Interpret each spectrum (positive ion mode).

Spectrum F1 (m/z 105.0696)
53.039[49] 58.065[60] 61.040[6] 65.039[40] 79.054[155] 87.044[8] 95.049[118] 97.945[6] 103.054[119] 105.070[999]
Ion formula C8H9+; adduct and structure open. RT = 4.5 min

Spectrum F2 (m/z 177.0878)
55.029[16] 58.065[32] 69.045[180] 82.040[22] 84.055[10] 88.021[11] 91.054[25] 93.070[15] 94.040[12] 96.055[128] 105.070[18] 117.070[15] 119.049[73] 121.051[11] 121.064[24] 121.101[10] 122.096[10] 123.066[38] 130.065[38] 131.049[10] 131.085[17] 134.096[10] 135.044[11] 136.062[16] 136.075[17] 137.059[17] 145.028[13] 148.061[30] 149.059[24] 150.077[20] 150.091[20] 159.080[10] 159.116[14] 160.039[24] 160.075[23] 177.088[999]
Tentative composition C7H9N6+. (p = 0.81). RT = 4.5 min.
Peak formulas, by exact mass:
  55.029 C2H3N2+
  69.045 C3H5N2+
  82.040 C3H4N3+ loss of C4H5N3
  84.055 C3H6N3+ loss of C4H3N3
  94.040 C4H4N3+ loss of C3H5N3
  96.055 C4H6N3+ loss of C3H3N3
  123.066 C5H7N4+ loss of C2H2N2
  136.062 C5H6N5+ loss of C2H3N
  148.061 C6H6N5+ loss of CH3N
  150.077 C6H8N5+ loss of HCN
  177.088 C7H9N6+ (precursor)

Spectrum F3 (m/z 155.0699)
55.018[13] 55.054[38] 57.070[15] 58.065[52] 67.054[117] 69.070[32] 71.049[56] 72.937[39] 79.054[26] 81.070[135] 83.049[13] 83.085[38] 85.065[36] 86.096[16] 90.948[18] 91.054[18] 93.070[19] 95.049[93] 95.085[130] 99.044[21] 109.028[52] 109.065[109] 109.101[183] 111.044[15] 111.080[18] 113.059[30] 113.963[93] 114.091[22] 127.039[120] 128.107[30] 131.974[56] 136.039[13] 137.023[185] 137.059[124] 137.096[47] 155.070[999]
Ion formula C8H11O3+; adduct and structure open. (p = 0.99). RT = 4.6 min.
Peak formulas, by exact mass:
  55.018 C3H3O+
  55.054 C4H7+
  57.070 C4H9+ loss of C4H2O3
  67.054 C5H7+ loss of C3H4O3
  69.070 C5H9+ loss of C3H2O3
  71.049 C4H7O+ loss of C4H4O2
  79.054 C6H7+ loss of C2H4O3
  81.070 C6H9+ loss of C2H2O3
  83.049 C5H7O+ loss of C3H4O2
  83.085 C6H11+ loss of C2O3
  85.065 C5H9O+ loss of C3H2O2
  91.054 C7H7+ loss of CH2O2 + H2O
  93.070 C7H9+ loss of CH2O3
  95.049 C6H7O+ loss of C2H4O2
  99.044 C5H7O2+ loss of C3H4O
  109.028 C6H5O2+ loss of C2H6O
  109.065 C7H9O+ loss of CH2O2
  111.044 C6H7O2+ loss of C2H4O
  111.080 C7H11O+ loss of CO2
  113.059 C6H9O2+ loss of C2H2O
  127.039 C6H7O3+ loss of C2H4
  137.059 C8H9O2+ loss of H2O
  155.070 C8H11O3+ (precursor)

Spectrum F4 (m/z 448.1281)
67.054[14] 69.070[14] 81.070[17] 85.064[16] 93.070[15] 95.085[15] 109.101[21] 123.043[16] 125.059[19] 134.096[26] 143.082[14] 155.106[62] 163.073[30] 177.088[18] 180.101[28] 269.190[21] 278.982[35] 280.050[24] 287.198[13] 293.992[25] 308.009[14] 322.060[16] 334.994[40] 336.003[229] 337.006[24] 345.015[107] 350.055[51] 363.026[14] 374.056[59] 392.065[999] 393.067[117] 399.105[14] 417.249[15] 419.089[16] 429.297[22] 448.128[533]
Reads as metal adduct ion. (p = 0.50). RT = 4.6 min

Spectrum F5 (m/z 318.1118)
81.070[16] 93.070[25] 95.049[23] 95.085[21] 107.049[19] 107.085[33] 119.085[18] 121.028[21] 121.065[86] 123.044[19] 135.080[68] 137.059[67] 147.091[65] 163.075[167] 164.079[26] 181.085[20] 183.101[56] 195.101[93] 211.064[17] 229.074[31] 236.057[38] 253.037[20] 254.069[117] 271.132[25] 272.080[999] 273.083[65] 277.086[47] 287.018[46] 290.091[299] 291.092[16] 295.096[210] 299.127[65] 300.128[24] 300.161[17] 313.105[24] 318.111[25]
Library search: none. No confident formula. Small ions: 147.091 C9H11N2+, 137.059 C8H9O2+, 135.080 C9H11O+, 121.065 C8H9O+. RT = 4.7 min

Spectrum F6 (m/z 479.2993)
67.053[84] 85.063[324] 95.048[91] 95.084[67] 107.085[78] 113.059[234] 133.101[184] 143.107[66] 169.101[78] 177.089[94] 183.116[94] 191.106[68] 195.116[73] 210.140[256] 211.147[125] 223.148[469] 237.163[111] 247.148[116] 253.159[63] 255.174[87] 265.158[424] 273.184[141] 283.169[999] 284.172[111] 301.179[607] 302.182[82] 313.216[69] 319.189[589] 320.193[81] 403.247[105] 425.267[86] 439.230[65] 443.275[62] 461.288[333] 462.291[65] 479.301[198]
Likely formula C27H42O7 ([M+H]+, ion C27H43O7+). Likely class: Steroids and steroid derivatives. (p = 0.99). RT = 4.7 min.
Peak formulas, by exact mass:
  67.053 C5H7+
  107.085 C8H11+
  113.059 C6H9O2+
  133.101 C10H13+
  143.107 C8H15O2+
  169.101 C13H13+
  183.116 C14H15+
  191.106 C12H15O2+
  195.116 C15H15+
  210.140 C16H18+•
  211.147 C16H19+
  223.148 C17H19+
  237.163 C18H21+
  247.148 C19H19+
  253.159 C18H21O+
  255.174 C18H23O+
  273.184 C18H25O2+
  301.179 C19H25O3+
  313.216 C21H29O2+
  319.189 C19H27O4+
  403.247 C24H35O5+ loss of C3H8O2
  425.267 C27H37O4+ loss of 3 H2O
  461.288 C27H41O6+ loss of H2O
  479.301 C27H43O7+ (precursor)

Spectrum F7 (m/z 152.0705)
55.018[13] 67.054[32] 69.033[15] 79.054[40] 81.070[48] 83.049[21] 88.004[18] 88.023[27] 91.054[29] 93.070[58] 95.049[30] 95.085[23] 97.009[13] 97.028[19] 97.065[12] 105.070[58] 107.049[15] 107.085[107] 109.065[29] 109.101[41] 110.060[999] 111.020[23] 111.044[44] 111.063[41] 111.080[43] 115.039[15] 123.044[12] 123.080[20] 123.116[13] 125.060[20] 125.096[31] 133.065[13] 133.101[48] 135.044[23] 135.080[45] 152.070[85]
[M+H]+ of C8H9NO2; best candidate, uncertain: Acetaminophen, CC(=O)Nc1ccc(O)cc1. (p = 0.50). RT = 4.7 min.
Possible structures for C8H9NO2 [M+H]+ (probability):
  0.50 Acetaminophen, CC(=O)Nc1ccc(O)cc1
  0.13 3-Acetamidophenol, CC(=O)Nc1cccc(O)c1
  0.03 N-(6-oxocyclohexa-1,4-dien-1-yl)acetamide, CC(=O)NC1=CCC=CC1=O
  0.34 other
Peak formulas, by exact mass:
  79.054 C6H7+ loss of C2H3NO2
  81.070 C6H9+ loss of C2HNO2
  93.070 C7H9+ loss of CHNO2
  110.060 C6H8NO+ loss of C2H2O
  111.044 C6H7O2+ loss of C2H3N
  152.070 C8H10NO2+ (precursor)

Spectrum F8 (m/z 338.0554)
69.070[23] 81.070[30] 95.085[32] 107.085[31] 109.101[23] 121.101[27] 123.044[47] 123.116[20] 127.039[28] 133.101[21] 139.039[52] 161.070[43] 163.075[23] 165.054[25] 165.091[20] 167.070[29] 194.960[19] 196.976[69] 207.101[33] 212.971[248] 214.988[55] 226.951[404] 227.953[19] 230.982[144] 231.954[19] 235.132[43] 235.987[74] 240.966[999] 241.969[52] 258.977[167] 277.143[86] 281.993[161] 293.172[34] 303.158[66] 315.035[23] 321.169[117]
Reads as inorganic or metal-containing ion. (p = 0.80). RT = 4.7 min

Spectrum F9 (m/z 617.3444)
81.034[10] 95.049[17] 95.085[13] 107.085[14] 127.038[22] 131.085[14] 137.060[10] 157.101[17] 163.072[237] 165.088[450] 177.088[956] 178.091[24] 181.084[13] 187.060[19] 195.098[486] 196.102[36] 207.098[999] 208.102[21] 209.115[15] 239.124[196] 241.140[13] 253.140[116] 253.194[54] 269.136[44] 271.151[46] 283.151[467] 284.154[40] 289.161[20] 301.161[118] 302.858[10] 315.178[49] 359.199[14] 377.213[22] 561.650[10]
Tentative composition C23H45N12O8+. (p = 0.60). RT = 4.7 min.
Possible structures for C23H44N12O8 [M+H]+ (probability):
  0.21 COCN(COC)c1nc(NCNc2nc(N(COC)COC)nc(N(COC)COC)n2)nc(N(COC)COC)n1
  0.79 other
Peak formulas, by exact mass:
  163.072 C6H7N6+
  165.088 C6H9N6+
  177.088 C7H9N6+
  195.098 C7H11N6O+
  207.098 C8H11N6O+
  239.124 C9H15N6O2+
  253.140 C10H17N6O2+
  269.136 C10H17N6O3+
  271.151 C10H19N6O3+
  283.151 C11H19N6O3+
  301.161 C11H21N6O4+
  315.178 C13H19N10+

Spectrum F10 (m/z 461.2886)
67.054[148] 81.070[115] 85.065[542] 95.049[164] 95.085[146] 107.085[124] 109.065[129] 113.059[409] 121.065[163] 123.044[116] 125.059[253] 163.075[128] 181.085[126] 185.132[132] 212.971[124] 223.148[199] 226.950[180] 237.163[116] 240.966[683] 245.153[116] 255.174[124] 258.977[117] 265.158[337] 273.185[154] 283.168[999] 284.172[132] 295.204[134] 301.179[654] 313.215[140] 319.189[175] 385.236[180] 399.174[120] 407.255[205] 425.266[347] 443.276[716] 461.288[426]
Likely formula C27H40O6 ([M+H]+, ion C27H41O6+). Likely class: Steroids and steroid derivatives. (p = 0.72). RT = 4.7 min.
Peak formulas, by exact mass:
  67.054 C5H7+
  81.070 C6H9+
  85.065 C5H9O+
  95.049 C6H7O+
  95.085 C7H11+
  107.085 C8H11+
  109.065 C7H9O+
  113.059 C6H9O2+
  121.065 C8H9O+
  123.044 C7H7O2+
  125.059 C7H9O2+
  163.075 C10H11O2+
  181.085 C10H13O3+
  185.132 C14H17+
  223.148 C17H19+
  237.163 C18H21+
  245.153 C16H21O2+
  255.174 C18H23O+
  273.185 C18H25O2+
  283.168 C19H23O2+
  295.204 C21H27O+
  301.179 C19H25O3+
  313.215 C21H29O2+
  319.189 C19H27O4+
  385.236 C24H33O4+ loss of C3H8O2
  461.288 C27H41O6+ (precursor)

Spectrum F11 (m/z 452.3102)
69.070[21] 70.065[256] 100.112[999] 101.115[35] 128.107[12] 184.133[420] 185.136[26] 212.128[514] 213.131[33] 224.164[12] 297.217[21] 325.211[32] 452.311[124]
Likely formula C24H41N3O5 ([M+H]+, ion C24H42N3O5+). Likely class: Peptidomimetics. (p = 0.81). RT = 4.8 min.
Peak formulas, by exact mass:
  70.065 C4H8N+
  100.112 C6H14N+
  184.133 C10H18NO2+
  212.128 C11H18NO3+
  452.311 C24H42N3O5+ (precursor)

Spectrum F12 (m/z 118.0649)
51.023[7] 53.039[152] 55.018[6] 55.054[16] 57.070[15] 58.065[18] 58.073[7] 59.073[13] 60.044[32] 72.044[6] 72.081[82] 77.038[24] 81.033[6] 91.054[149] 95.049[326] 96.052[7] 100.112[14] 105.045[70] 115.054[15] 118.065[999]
Ion formula C8H8N+; adduct and structure open. RT = 5.0 min

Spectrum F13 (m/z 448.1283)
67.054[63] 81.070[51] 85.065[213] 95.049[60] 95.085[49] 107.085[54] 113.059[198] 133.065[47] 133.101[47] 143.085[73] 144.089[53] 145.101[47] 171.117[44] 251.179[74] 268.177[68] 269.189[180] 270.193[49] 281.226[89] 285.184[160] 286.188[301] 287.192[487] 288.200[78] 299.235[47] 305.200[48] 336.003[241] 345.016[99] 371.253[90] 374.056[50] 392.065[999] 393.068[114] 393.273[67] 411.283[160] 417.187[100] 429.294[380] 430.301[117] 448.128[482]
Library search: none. No confident formula. Precursor loses C4H8 to 392.065. Small ions: 143.085 C11H11+, 113.059 C6H9O2+, 107.085 C8H11+, 95.049 C6H7O+, 85.065 C5H9O+, 81.070 C6H9+, 67.054 C5H7+. RT = 5.0 min

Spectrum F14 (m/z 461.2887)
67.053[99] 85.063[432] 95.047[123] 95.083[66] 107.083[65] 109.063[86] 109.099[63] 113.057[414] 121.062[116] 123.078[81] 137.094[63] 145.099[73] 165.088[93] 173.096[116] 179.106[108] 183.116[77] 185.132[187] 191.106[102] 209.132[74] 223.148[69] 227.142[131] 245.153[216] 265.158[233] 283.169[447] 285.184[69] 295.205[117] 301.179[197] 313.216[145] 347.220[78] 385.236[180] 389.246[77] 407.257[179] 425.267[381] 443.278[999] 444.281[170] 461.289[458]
Likely formula C27H40O6 ([M+H]+, ion C27H41O6+). (p = 0.72). RT = 5.1 min.
Peak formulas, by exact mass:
  173.096 C12H13O+
  179.106 C11H15O2+
  183.116 C14H15+
  185.132 C14H17+
  191.106 C12H15O2+
  209.132 C16H17+
  223.148 C17H19+
  227.142 C16H19O+
  245.153 C16H21O2+
  283.169 C19H23O2+
  285.184 C19H25O2+
  295.205 C21H27O+
  301.179 C19H25O3+
  313.216 C21H29O2+
  347.220 C21H31O4+
  385.236 C24H33O4+ loss of C3H8O2
  389.246 C27H33O2+ loss of H8O4
  407.257 C27H35O3+ loss of 3 H2O
  425.267 C27H37O4+ loss of 2 H2O
  443.278 C27H39O5+ loss of H2O
  461.289 C27H41O6+ (precursor)

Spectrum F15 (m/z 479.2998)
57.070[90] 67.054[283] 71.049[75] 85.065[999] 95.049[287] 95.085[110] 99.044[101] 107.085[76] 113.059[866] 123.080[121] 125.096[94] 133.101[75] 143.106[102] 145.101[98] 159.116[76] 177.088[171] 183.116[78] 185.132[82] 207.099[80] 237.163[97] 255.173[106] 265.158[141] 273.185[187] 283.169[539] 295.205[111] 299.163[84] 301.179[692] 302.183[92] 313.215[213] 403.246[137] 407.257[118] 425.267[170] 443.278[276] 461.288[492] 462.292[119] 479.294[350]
Ion formula C27H43O7+; adduct and structure open. This scan alone may not settle the call. (p = 0.97). RT = 5.1 min.
Peak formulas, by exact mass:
  57.070 C4H9+
  67.054 C5H7+
  71.049 C4H7O+
  85.065 C5H9O+
  95.049 C6H7O+
  95.085 C7H11+
  99.044 C5H7O2+
  107.085 C8H11+
  113.059 C6H9O2+
  123.080 C8H11O+
  125.096 C8H13O+
  133.101 C10H13+
  143.106 C8H15O2+
  145.101 C11H13+
  159.116 C12H15+
  183.116 C14H15+
  185.132 C14H17+
  237.163 C18H21+
  255.173 C18H23O+
  273.185 C18H25O2+
  301.179 C19H25O3+
  313.215 C21H29O2+
  403.246 C24H35O5+ loss of C3H8O2
  407.257 C27H35O3+ loss of H8O4
  425.267 C27H37O4+ loss of 3 H2O
  443.278 C27H39O5+ loss of 2 H2O
  461.288 C27H41O6+ loss of H2O
  479.294 C27H43O7+ (precursor)

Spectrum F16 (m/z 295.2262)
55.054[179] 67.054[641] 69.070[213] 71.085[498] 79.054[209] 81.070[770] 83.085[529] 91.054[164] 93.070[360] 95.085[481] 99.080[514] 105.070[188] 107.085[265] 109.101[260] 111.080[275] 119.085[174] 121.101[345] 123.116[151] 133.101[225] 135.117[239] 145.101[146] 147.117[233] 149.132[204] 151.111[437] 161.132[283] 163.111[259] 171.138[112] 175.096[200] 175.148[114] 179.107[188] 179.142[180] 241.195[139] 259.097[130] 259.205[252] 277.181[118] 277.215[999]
Likely formula C18H30O3 ([M+H]+, ion C18H31O3+). Likely class: Fatty Acyls. (p = 0.80). RT = 5.1 min.
Peak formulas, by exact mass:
  55.054 C4H7+
  67.054 C5H7+
  69.070 C5H9+
  71.085 C5H11+
  79.054 C6H7+
  81.070 C6H9+
  83.085 C6H11+
  91.054 C7H7+
  93.070 C7H9+
  95.085 C7H11+
  99.080 C6H11O+
  105.070 C8H9+
  107.085 C8H11+
  109.101 C8H13+
  111.080 C7H11O+
  119.085 C9H11+
  121.101 C9H13+
  123.116 C9H15+
  133.101 C10H13+
  135.117 C10H15+
  145.101 C11H13+
  147.117 C11H15+
  149.132 C11H17+
  151.111 C10H15O+
  161.132 C12H17+
  163.111 C11H15O+
  171.138 C10H19O2+
  175.148 C13H19+
  179.107 C11H15O2+
  179.142 C12H19O+
  241.195 C18H25+ loss of 3 H2O
  259.205 C18H27O+ loss of 2 H2O
  277.215 C18H29O2+ loss of H2O

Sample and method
Organism or sample type: Alternaria
Mass spectrometer: Q Exactive
Material: fungal culture extract
Time: 3 weeks
Extract: ethyl acetate
Method: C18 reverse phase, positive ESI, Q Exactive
Data set: Chemical and Genetic Fungal Diversity
